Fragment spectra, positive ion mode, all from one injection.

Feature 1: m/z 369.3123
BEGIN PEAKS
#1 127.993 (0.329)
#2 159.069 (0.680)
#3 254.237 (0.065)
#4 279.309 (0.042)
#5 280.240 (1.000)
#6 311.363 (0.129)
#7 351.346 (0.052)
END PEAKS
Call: Tentative composition C21H41N2O3+. RT 521 s.

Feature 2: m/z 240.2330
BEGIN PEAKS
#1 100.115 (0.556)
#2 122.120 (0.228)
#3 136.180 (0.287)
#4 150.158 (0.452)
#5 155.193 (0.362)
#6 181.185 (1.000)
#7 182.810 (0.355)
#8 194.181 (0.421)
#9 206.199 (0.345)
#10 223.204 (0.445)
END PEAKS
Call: Tentative composition C15H30NO+. May be an in-source fragment. Much of the strong signal is not assigned to this ion. RT 550 s.

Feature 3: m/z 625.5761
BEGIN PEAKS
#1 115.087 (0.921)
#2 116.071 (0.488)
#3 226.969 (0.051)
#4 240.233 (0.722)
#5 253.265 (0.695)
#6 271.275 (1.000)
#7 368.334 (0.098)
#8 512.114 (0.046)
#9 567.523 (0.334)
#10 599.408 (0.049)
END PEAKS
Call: Small ions: 116.071 C5H10NO2+, 115.087 C5H11N2O+. RT 683 s.

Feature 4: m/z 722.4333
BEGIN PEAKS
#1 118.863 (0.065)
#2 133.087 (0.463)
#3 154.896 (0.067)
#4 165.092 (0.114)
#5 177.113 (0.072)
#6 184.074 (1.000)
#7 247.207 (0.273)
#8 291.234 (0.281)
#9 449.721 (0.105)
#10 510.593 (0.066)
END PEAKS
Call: Small ions: 165.092 C10H13O2+, 133.087 C6H13O3+. RT 741 s.

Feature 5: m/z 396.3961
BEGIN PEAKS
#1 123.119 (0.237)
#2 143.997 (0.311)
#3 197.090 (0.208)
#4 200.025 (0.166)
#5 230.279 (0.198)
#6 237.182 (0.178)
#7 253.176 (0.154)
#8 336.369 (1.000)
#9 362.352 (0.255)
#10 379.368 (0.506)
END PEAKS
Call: No confident match or formula. RT 753 s.

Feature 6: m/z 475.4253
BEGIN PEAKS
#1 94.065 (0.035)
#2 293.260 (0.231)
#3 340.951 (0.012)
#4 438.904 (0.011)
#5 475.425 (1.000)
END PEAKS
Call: Tentatively N-[4-(dodecanoylamino)butyl]dodecanamide, CCCCCCCCCCCC(=O)NCCCCNC(=O)CCCCCCCCCCC or a related isomer (C28H56N2O2, [M+Na]+). Likely class: Fatty Acyls. Another ion of the same compound would help confirm this. Estimated probability 0.63. RT 778 s.
Peak formulas, by exact mass: 94.065: C6H8N+; 293.260: C18H33N2O+; 475.425: precursor

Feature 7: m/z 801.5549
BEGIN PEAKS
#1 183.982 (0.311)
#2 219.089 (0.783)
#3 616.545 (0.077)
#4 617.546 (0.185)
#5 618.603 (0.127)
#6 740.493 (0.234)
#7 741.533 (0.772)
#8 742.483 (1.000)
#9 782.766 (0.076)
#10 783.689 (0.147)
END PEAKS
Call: Mass differences fit C3H9N to 742.483, C2H4O2 to 741.533. RT 861 s.

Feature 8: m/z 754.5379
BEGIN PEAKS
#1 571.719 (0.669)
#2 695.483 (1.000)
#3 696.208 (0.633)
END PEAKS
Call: Tentative composition C40H78NNaO8P+. Much of the strong signal is not assigned to this ion. RT 1113 s.

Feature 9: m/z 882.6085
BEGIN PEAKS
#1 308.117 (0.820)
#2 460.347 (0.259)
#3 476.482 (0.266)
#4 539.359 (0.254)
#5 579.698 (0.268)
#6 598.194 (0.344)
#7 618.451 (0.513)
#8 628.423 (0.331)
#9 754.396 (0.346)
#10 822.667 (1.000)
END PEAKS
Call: Tentative composition C45H89NO13P+. Another ion of the same compound would help confirm this. RT 1125 s.

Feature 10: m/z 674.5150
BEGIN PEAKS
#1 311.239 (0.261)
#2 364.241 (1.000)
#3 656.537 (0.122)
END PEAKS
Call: Tentative composition C37H73NO7P+. This scan alone may not settle the call. Estimated probability 0.76. RT 1217 s.
Peak formulas, by exact mass: 311.239: C22H31O+

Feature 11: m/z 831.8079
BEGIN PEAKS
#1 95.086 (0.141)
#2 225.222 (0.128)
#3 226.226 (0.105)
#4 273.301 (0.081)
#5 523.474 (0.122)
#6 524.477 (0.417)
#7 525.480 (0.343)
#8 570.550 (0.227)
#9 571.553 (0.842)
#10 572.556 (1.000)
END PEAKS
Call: Small ions: 95.086 C7H11+. RT 1665 s.

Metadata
Organism or sample type: Homo sapiens
MS platform: LTQ Orbitrap Velos
Time: 48 h
Treatment: viral protein NSP5 C145A mutant plasmid
Strain: HEK293T
Material: cells
Title: A global lipid map reveals host dependency factors conserved across SARS-CoV-2 variants
